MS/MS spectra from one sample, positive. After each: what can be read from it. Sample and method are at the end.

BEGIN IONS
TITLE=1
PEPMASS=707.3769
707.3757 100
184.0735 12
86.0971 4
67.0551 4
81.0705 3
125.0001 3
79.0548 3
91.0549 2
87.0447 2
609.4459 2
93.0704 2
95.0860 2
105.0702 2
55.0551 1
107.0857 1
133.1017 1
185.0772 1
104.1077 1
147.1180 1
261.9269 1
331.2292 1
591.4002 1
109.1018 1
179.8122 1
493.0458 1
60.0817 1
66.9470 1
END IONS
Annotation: Low-mass fragments fit 133.1017 C10H13+, 109.1018 C8H13+, 107.0857 C8H11+, 105.0702 C8H9+, 95.0860 C7H11+, 93.0704 C7H9+, 87.0447 C4H7O2+, 79.0548 C6H7+. CE 27.5.

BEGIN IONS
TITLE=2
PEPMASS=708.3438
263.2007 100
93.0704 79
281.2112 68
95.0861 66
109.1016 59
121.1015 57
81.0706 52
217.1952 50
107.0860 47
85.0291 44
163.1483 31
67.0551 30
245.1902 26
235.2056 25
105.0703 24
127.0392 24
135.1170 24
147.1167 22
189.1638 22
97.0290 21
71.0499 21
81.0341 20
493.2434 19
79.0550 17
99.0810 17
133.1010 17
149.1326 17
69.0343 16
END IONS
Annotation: Likely formula C32H50O16 ([M+NH4]+, ion C32H54NO16+). CE 27.5.
Peak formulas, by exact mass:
67.0551 C5H7+
69.0343 C4H5O+
71.0499 C4H7O+
79.0550 C6H7+
81.0341 C5H5O+
81.0706 C6H9+
85.0291 C4H5O2+
93.0704 C7H9+
95.0861 C7H11+
97.0290 C5H5O2+
99.0810 C6H11O+
105.0703 C8H9+
107.0860 C8H11+
109.1016 C8H13+
121.1015 C9H13+
127.0392 C6H7O3+
133.1010 C10H13+
135.1170 C10H15+
147.1167 C11H15+
149.1326 C11H17+
163.1483 C12H19+
189.1638 C14H21+
217.1952 C16H25+
235.2056 C16H27O+
245.1902 C17H25O+
263.2007 C17H27O2+
281.2112 C17H29O3+

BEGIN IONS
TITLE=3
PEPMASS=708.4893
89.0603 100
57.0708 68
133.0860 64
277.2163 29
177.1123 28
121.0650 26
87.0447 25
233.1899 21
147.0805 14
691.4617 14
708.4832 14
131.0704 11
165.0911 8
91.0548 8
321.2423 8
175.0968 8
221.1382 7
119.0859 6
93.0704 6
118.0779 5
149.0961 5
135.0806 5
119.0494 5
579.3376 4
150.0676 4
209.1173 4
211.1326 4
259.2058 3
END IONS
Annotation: Tentatively Octoxynol-11, CC(C)(C)CC(C)(C)c1ccc(OCCOCCOCCOCCOCCOCCOCCOCCOCCOCCOCCO)cc1 (C36H66O12, [M+NH4]+). CE 27.5.
Chance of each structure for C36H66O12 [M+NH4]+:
Octoxynol-11, CC(C)(C)CC(C)(C)c1ccc(OCCOCCOCCOCCOCCOCCOCCOCCOCCOCCOCCO)cc1 (64%)
CCCCCCCCc1ccc(OCCOCCOCCOCCOCCOCCOCCOCCOCCOCCOCCO)cc1 (3%)
other (33%)
Peak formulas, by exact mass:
57.0708 C4H9+
87.0447 C4H7O2+
89.0603 C4H9O2+
91.0548 C7H7+
93.0704 C7H9+
119.0494 C8H7O+
119.0859 C9H11+
121.0650 C8H9O+
131.0704 C6H11O3+
133.0860 C6H13O3+
135.0806 C9H11O+
147.0805 C10H11O+
149.0961 C10H13O+
165.0911 C10H13O2+
175.0968 C8H15O4+
177.1123 C8H17O4+
221.1382 C10H21O5+
233.1899 C16H25O+
277.2163 C18H29O2+
321.2423 C20H33O3+
579.3376 C28H51O12+
691.4617 C36H67O12+
708.4832 C36H70NO12+ precursor

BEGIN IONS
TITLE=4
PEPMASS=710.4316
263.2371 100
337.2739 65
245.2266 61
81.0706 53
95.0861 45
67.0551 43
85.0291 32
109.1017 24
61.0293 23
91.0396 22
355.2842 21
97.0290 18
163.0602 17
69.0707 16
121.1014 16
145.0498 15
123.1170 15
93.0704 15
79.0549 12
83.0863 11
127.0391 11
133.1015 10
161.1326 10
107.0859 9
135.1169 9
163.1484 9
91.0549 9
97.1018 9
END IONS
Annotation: Low-mass fragments fit 163.1484 C12H19+, 163.0602 C6H11O5+, 161.1326 C12H17+, 145.0498 C6H9O4+, 135.1169 C10H15+, 133.1015 C10H13+, 127.0391 C6H7O3+, 123.1170 C9H15+, 121.1014 C9H13+, 109.1017 C8H13+, 107.0859 C8H11+, 97.1018 C7H13+, 97.0290 C5H5O2+, 95.0861 C7H11+, 93.0704 C7H9+, 91.0549 C7H7+, 91.0396 C3H7O3+, 85.0291 C4H5O2+. Commonly read as 163.0602 (hexose oxonium), though other structures fit. Candidate ion formulas, none certain: C34H64NO14+ (score 0.37, explains 72%). CE 27.5.

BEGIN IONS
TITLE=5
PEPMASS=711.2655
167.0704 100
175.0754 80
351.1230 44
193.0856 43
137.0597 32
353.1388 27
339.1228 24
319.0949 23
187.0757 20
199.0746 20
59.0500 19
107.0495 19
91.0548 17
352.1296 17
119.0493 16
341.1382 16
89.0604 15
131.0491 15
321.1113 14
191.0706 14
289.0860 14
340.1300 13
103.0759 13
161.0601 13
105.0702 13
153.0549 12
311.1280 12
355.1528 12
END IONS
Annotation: Best ion formula, uncertain: C37H43O14+. CE 27.5.
Peak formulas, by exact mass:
59.0500 C3H7O+
89.0604 C4H9O2+
91.0548 C7H7+
103.0759 C5H11O2+
105.0702 C8H9+
107.0495 C7H7O+
119.0493 C8H7O+
131.0491 C9H7O+
137.0597 C8H9O2+
153.0549 C8H9O3+
161.0601 C10H9O2+
167.0704 C9H11O3+
175.0754 C11H11O2+
187.0757 C12H11O2+
191.0706 C11H11O3+
193.0856 C11H13O3+
289.0860 C19H13O3+
311.1280 C19H19O4+
339.1228 C20H19O5+
340.1300 C20H20O5+•
341.1382 C20H21O5+
351.1230 C21H19O5+
353.1388 C21H21O5+

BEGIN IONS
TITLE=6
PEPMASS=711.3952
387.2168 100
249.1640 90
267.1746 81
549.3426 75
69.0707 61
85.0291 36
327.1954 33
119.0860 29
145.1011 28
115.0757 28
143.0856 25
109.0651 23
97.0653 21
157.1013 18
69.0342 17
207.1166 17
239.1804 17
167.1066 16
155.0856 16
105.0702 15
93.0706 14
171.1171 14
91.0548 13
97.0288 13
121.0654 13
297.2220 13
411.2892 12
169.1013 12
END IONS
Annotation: Likely formula C37H58O13 ([M+H]+, ion C37H59O13+). CE 27.5.
Peak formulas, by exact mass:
69.0342 C4H5O+
69.0707 C5H9+
85.0291 C4H5O2+
91.0548 C7H7+
93.0706 C7H9+
97.0288 C5H5O2+
97.0653 C6H9O+
105.0702 C8H9+
109.0651 C7H9O+
115.0757 C6H11O2+
119.0860 C9H11+
121.0654 C8H9O+
143.0856 C11H11+
145.1011 C11H13+
155.0856 C12H11+
157.1013 C12H13+
167.1066 C10H15O2+
169.1013 C13H13+
171.1171 C13H15+
207.1166 C16H15+
239.1804 C18H23+
249.1640 C19H21+
267.1746 C19H23O+
297.2220 C21H29O+
327.1954 C21H27O3+
387.2168 C23H31O5+
411.2892 C27H39O3+
549.3426 C31H49O8+

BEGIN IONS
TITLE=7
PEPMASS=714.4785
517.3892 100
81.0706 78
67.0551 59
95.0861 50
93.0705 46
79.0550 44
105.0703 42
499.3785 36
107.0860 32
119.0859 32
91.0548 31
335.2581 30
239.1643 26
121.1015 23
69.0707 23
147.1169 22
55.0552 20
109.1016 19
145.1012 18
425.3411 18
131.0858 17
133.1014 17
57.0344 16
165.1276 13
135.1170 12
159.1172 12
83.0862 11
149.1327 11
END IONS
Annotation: Low-mass fragments fit 165.1276 C11H17O+, 159.1172 C12H15+, 149.1327 C11H17+, 147.1169 C11H15+, 145.1012 C11H13+, 135.1170 C10H15+, 133.1014 C10H13+, 131.0858 C10H11+, 121.1015 C9H13+, 119.0859 C9H11+, 109.1016 C8H13+, 107.0860 C8H11+, 105.0703 C8H9+, 95.0861 C7H11+, 93.0705 C7H9+, 91.0548 C7H7+. Commonly read as 91.0548 (benzyl or tropylium), though other structures fit. CE 27.5.

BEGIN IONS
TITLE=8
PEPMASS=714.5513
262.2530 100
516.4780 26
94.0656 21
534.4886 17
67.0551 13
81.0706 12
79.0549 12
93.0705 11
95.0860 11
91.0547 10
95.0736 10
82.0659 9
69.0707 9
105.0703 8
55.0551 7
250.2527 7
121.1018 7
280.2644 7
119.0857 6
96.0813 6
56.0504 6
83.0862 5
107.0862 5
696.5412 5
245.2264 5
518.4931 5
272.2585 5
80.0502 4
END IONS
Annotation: A weak lead: HexCer 34:2;O3, C40H75NO9, [M+H]+. CE 27.5.
Peak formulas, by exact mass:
55.0551 C4H7+
56.0504 C3H6N+
67.0551 C5H7+
69.0707 C5H9+
79.0549 C6H7+
80.0502 C5H6N+
81.0706 C6H9+
82.0659 C5H8N+
83.0862 C6H11+
91.0547 C7H7+
93.0705 C7H9+
94.0656 C6H8N+
95.0860 C7H11+
96.0813 C6H10N+
105.0703 C8H9+
107.0862 C8H11+
119.0857 C9H11+
121.1018 C9H13+
245.2264 C18H29+
250.2527 C17H32N+
262.2530 C18H32N+
272.2585 C16H34NO2+
280.2644 C18H34NO+
516.4780 C34H62NO2+
518.4931 C34H64NO2+
534.4886 C34H64NO3+
696.5412 C40H74NO8+

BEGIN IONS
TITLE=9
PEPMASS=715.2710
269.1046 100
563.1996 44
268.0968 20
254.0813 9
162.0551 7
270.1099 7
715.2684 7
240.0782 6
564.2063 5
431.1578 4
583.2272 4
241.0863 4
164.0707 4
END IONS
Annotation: Candidate ion formulas, none certain: C35H43N2O14+ (score 0.27, explains 93%). CE 27.5.

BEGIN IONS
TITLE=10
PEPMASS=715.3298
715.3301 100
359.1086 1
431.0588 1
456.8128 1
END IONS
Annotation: Best ion formula, uncertain: C36H52NaO13+. CE 27.5.

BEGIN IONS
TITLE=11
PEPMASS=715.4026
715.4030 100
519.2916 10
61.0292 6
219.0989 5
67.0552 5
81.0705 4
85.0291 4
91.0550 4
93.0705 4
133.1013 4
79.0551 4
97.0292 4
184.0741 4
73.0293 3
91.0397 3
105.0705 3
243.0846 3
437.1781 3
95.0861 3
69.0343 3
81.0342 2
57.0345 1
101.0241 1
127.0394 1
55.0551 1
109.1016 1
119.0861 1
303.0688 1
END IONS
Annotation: Low-mass fragments fit 133.1013 C10H13+, 127.0394 C6H7O3+, 119.0861 C9H11+, 109.1016 C8H13+, 105.0705 C8H9+, 95.0861 C7H11+, 93.0705 C7H9+, 81.0705 C6H9+. CE 27.5.

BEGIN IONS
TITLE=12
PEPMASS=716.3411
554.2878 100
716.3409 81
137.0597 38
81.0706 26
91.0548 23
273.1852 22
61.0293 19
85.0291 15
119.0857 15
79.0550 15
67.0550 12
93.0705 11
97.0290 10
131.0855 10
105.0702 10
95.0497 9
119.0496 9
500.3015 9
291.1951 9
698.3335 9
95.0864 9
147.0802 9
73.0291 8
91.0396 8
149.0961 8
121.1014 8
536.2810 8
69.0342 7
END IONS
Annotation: Losses from the precursor: C6H10O5 to 554.2878. Low-mass fragments fit 149.0961 C10H13O+, 147.0802 C10H11O+, 131.0855 C10H11+, 121.1014 C9H13+, 119.0857 C9H11+, 105.0702 C8H9+, 97.0290 C5H5O2+, 95.0497 C6H7O+, 93.0705 C7H9+, 91.0548 C7H7+, 85.0291 C4H5O2+. Commonly read as 91.0548 (benzyl or tropylium), though other structures fit. Candidate ion formulas, none certain: C41H50NO10+ (score 0.12, explains 76%). CE 27.5.

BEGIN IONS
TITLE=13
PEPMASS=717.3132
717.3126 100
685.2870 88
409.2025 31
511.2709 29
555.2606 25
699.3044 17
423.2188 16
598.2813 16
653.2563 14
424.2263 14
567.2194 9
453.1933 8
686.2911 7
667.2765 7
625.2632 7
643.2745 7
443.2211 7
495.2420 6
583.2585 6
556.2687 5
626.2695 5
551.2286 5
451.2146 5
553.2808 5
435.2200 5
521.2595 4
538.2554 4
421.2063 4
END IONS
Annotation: Best ion formula, uncertain: C38H45N4O10+. CE 27.5.
Chance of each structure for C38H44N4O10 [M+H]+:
COC(=O)CCc1c(CC(=O)OC)c2cc3nc(cc4nc(cc5[nH]c(cc1[nH]2)c(CCC(=O)OC)c5CC(=O)OC)C(C)(O)C4(C)O)C(C)=C3C (11%)
COC(=O)CCc1c(CC(=O)OC)c2cc3nc(cc4[nH]c(cc5nc(cc1[nH]2)C(O)(CCC(=O)OC)C5(O)CC(=O)OC)c(C)c4C)C(C)=C3C (7%)
other (82%)
Peak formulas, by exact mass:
423.2188 C27H27N4O+
453.1933 C27H25N4O3+
521.2595 C37H33N2O+
538.2554 C29H36N3O7+
555.2606 C32H35N4O5+
598.2813 C36H40NO7+
667.2765 C37H39N4O8+
685.2870 C37H41N4O9+
699.3044 C38H43N4O9+
717.3126 C38H45N4O10+ precursor

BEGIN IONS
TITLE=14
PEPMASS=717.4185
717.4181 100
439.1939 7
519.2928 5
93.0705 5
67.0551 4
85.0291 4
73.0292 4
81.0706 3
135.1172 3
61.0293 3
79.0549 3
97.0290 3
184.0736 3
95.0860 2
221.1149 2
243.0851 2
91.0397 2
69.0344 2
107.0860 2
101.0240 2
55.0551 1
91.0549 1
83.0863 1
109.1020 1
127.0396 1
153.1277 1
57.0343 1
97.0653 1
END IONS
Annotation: Low-mass fragments fit 153.1277 C10H17O+, 135.1172 C10H15+, 127.0396 C6H7O3+, 107.0860 C8H11+, 97.0653 C6H9O+, 97.0290 C5H5O2+, 95.0860 C7H11+, 93.0705 C7H9+, 91.0549 C7H7+. Commonly read as 91.0549 (benzyl or tropylium), though other structures fit. CE 27.5.

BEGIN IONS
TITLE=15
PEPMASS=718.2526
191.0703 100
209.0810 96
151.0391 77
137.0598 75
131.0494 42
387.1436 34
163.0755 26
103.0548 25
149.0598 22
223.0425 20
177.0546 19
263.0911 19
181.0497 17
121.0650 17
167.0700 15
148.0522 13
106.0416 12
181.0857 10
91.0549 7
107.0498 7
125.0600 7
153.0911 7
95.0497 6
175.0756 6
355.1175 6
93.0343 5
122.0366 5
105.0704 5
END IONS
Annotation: Candidate ion formulas, none certain: C29H45NNaO18+ (score 0.51, explains 100%). Top candidate: [M+Na]+ of C29H45NO18. Assuming C29H45NNaO18+: peaks explained: 387.1436 C21H23O7+, 355.1175 C20H19O6+, 263.0911 C14H15O5+, 223.0425 C5H12NaO8+, 209.0810 C11H13O4+, 191.0703 C11H11O3+, 181.0857 C10H13O3+, 181.0497 C9H9O4+, 177.0546 C10H9O3+, 175.0756 C11H11O2+, 167.0700 C9H11O3+, 163.0755 C10H11O2+, 153.0911 C9H13O2+, 151.0391 C8H7O3+, 149.0598 C9H9O2+, 137.0598 C8H9O2+, 131.0494 C9H7O+, 125.0600 C7H9O2+, 121.0650 C8H9O+, 107.0498 C7H7O+, 105.0704 C8H9+, 103.0548 C8H7+, 95.0497 C6H7O+, 93.0343 C6H5O+, 91.0549 C7H7+. CE 27.5.

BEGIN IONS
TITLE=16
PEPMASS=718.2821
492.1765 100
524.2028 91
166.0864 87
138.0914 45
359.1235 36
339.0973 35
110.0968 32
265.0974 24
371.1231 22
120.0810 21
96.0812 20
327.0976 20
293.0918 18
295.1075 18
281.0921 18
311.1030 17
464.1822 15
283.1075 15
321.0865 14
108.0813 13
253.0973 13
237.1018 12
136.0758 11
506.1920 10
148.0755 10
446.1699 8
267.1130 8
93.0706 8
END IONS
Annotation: Low-mass fragments fit 148.0755 C9H10NO+, 138.0914 C8H12NO+, 136.0758 C8H10NO+, 120.0810 C8H10N+, 110.0968 C7H12N+, 108.0813 C7H10N+, 96.0812 C6H10N+. Commonly read as 120.0810 (phenylalanine immonium), though other structures fit. CE 27.5.

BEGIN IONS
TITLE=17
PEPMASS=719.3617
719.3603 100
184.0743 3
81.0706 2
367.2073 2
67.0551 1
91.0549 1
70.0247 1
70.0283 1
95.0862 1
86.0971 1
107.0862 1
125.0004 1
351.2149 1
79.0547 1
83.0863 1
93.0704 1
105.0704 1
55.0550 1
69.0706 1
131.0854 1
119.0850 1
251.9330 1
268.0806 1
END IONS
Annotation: Low-mass fragments fit 131.0854 C10H11+, 105.0704 C8H9+, 95.0862 C7H11+, 93.0704 C7H9+, 91.0549 C7H7+, 79.0547 C6H7+. Commonly read as 91.0549 (benzyl or tropylium), though other structures fit. CE 27.5.

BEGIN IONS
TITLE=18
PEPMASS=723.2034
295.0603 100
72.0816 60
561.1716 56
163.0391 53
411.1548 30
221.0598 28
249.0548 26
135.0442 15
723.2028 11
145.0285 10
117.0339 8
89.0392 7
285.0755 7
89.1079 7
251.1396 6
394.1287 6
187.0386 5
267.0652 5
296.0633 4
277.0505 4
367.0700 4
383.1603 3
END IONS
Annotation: Low-mass fragments fit 89.1079 C4H13N2+, 89.0392 C7H5+. CE 27.5.

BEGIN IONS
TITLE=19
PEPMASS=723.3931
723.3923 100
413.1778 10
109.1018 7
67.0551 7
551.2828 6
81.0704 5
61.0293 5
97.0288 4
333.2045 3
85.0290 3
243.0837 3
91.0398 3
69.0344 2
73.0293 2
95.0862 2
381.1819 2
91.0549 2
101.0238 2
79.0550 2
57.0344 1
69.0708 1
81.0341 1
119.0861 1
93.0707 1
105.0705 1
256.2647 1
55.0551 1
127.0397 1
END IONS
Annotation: Low-mass fragments fit 127.0397 C6H7O3+, 119.0861 C9H11+, 109.1018 C8H13+, 105.0705 C8H9+, 101.0238 C4H5O3+, 97.0288 C5H5O2+, 95.0862 C7H11+, 85.0290 C4H5O2+, 81.0704 C6H9+, 81.0341 C5H5O+. CE 27.5.

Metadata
Organism listed for the study: Sagittaria trifolia
Acquired on: Q Exactive
Project: Reference metabolome of Sagittaria trifolia, several tissues, redundant spectra removed
